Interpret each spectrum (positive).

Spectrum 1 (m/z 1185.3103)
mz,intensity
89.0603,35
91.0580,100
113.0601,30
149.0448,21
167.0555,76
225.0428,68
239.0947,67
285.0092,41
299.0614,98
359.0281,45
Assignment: Likely siloxane background ion. It comes off at 59.6 min.

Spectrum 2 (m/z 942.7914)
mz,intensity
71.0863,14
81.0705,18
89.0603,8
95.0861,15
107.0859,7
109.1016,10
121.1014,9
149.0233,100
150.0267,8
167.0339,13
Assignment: By mass alone: 89.0603 C4H9O2+, 81.0705 C6H9+, 71.0863 C5H11+. No formula scored well. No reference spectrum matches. It comes off at 59.7 min.

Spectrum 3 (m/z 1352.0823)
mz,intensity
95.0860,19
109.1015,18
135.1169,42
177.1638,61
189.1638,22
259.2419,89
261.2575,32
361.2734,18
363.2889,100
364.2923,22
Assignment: No formula scored well. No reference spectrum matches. It comes off at 59.4 min.

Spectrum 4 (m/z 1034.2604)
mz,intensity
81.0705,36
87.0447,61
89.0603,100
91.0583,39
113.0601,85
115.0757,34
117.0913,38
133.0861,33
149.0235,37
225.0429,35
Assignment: By mass alone: 89.0603 C4H9O2+, 87.0447 C4H7O2+, 81.0705 C6H9+. No formula scored well. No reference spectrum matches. It comes off at 59.5 min.

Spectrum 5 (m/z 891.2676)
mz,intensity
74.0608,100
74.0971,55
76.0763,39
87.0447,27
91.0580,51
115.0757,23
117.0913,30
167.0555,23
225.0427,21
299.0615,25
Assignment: By mass alone: 87.0447 C4H7O2+, 76.0763 C3H10NO+, 74.0971 C4H12N+, 74.0608 C3H8NO+. No formula scored well. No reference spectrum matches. It comes off at 59.7 min.

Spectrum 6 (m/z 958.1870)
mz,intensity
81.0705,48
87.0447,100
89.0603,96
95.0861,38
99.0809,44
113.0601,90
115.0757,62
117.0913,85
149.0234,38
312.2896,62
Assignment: By mass alone: 89.0603 C4H9O2+, 87.0447 C4H7O2+, 81.0705 C6H9+. No formula scored well. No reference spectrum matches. It comes off at 59.8 min.

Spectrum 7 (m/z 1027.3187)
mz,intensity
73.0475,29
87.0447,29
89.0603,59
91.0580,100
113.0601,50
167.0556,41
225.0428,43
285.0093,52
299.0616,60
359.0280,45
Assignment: By mass alone: 89.0603 C4H9O2+, 87.0447 C4H7O2+. No formula scored well. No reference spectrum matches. It comes off at 59.4 min.

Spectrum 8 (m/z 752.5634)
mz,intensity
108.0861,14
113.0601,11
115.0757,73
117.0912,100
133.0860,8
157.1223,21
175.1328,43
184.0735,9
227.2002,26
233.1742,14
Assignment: Candidate ion formulas, none certain: C43H78NO9+ 0.19; C43H79NO7P+ 0.12. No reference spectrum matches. It comes off at 59.5 min.

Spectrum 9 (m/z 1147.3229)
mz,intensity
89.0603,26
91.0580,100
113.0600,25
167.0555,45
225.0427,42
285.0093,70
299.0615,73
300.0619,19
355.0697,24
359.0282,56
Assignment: Likely siloxane background ion. It comes off at 59.5 min.

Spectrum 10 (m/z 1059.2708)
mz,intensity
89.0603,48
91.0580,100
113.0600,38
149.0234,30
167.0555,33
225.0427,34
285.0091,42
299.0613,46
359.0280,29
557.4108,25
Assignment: By mass alone: 89.0603 C4H9O2+. No formula scored well. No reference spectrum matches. It comes off at 59.4 min.

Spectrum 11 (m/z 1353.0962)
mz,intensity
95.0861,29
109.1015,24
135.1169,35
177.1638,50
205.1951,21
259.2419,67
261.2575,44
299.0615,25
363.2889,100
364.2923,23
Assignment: No formula scored well. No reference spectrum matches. It comes off at 59.6 min.

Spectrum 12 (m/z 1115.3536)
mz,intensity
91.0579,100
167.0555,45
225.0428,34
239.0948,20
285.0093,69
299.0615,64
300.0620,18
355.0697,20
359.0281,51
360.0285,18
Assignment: Likely siloxane background ion. It comes off at 59.8 min.

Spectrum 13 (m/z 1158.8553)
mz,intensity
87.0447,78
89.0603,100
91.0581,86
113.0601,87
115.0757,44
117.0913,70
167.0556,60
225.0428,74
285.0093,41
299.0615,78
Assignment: By mass alone: 89.0603 C4H9O2+, 87.0447 C4H7O2+. No formula scored well. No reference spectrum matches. It comes off at 59.7 min.

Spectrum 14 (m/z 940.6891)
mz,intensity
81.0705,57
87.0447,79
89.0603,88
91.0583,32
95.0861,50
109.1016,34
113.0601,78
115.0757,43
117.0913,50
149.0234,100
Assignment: By mass alone: 89.0603 C4H9O2+, 87.0447 C4H7O2+, 81.0705 C6H9+. No formula scored well. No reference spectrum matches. It comes off at 59.5 min.

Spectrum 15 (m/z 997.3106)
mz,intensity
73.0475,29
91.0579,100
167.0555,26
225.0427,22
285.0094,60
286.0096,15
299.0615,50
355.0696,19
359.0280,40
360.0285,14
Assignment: Likely siloxane background ion. It comes off at 59.8 min.

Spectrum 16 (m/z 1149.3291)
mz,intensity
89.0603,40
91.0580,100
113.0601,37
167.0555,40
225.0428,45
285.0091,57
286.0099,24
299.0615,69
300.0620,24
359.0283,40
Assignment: Likely siloxane background ion. It comes off at 59.6 min.

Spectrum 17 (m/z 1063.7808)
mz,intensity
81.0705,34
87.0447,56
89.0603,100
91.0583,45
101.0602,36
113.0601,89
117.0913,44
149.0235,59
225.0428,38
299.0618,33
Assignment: By mass alone: 89.0603 C4H9O2+, 87.0447 C4H7O2+, 81.0705 C6H9+. No formula scored well. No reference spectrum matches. It comes off at 59.6 min.

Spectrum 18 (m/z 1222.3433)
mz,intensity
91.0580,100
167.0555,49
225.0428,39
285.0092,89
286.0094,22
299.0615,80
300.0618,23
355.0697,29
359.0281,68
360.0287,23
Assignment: Likely siloxane background ion. It comes off at 59.4 min.

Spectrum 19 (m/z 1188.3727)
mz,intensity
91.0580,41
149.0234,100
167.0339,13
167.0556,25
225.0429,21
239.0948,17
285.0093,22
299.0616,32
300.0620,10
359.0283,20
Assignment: Likely siloxane background ion. It comes off at 59.6 min.

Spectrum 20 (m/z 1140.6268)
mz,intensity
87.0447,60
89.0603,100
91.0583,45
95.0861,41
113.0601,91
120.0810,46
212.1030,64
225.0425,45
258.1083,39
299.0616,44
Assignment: By mass alone: 89.0603 C4H9O2+, 87.0447 C4H7O2+. No formula scored well. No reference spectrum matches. It comes off at 59.6 min.

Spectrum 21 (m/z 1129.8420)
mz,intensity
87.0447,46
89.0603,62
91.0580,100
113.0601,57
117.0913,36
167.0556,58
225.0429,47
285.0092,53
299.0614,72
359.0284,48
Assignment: By mass alone: 89.0603 C4H9O2+, 87.0447 C4H7O2+. No formula scored well. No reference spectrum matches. It comes off at 59.5 min.

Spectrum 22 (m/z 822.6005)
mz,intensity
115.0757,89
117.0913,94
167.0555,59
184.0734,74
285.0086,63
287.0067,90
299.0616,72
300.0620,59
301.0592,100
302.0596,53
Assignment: Ion formula probably C47H85NO8P+. It comes off at 59.8 min.

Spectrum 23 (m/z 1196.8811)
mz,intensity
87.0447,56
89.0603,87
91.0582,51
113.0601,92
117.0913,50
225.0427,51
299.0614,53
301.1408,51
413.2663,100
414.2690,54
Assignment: By mass alone: 89.0603 C4H9O2+, 87.0447 C4H7O2+. No formula scored well. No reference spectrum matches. It comes off at 59.7 min.

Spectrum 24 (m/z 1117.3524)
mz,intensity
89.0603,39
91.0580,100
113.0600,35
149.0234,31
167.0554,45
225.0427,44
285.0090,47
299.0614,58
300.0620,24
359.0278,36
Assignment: By mass alone: 89.0603 C4H9O2+. No formula scored well. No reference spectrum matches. It comes off at 59.4 min.

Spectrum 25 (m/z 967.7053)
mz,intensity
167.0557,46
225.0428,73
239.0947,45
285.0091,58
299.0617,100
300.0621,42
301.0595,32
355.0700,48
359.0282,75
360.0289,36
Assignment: Likely siloxane background ion. It comes off at 59.5 min.

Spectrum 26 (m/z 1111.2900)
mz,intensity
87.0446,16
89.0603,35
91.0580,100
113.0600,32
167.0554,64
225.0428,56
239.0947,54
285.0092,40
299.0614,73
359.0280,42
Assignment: Likely siloxane background ion. It comes off at 59.6 min.

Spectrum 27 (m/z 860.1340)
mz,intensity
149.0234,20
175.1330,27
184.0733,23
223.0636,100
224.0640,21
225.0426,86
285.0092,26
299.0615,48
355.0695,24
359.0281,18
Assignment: Likely siloxane background ion. It comes off at 59.5 min.

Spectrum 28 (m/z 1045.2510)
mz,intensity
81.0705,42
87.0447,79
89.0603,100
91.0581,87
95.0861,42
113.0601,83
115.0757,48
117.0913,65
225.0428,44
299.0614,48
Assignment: By mass alone: 89.0603 C4H9O2+, 87.0447 C4H7O2+, 81.0705 C6H9+. No formula scored well. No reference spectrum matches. It comes off at 59.7 min.

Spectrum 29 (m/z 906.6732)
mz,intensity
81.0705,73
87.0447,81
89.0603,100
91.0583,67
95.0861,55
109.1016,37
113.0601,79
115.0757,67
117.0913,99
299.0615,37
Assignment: By mass alone: 89.0603 C4H9O2+, 87.0447 C4H7O2+, 81.0705 C6H9+. No formula scored well. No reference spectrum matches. It comes off at 59.5 min.

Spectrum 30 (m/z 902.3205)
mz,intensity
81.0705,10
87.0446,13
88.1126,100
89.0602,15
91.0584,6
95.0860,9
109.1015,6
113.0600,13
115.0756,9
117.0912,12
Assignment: By mass alone: 89.0602 C4H9O2+, 88.1126 C5H14N+, 87.0446 C4H7O2+, 81.0705 C6H9+. No formula scored well. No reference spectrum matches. It comes off at 59.7 min.

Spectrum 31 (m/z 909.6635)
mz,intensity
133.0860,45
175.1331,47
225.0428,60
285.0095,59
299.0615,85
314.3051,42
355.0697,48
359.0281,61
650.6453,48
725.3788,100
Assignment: Likely siloxane background ion. It comes off at 59.6 min.

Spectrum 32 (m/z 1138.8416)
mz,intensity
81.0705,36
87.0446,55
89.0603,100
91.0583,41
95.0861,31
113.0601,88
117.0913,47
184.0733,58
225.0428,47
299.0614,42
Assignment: By mass alone: 89.0603 C4H9O2+, 87.0446 C4H7O2+, 81.0705 C6H9+. No formula scored well. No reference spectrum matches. It comes off at 59.6 min.

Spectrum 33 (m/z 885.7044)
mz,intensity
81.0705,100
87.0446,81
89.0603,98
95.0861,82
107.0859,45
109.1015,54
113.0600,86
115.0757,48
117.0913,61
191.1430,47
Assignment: By mass alone: 89.0603 C4H9O2+, 87.0446 C4H7O2+, 81.0705 C6H9+. No formula scored well. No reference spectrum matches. It comes off at 59.5 min.

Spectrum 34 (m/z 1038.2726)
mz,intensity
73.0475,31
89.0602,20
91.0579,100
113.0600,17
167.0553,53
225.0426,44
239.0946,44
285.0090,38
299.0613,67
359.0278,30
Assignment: Likely siloxane background ion. It comes off at 59.6 min.

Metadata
Organism: Theonella swinhoei
MS platform: Q Exactive
This injection: strain: yellow chemotype
Project: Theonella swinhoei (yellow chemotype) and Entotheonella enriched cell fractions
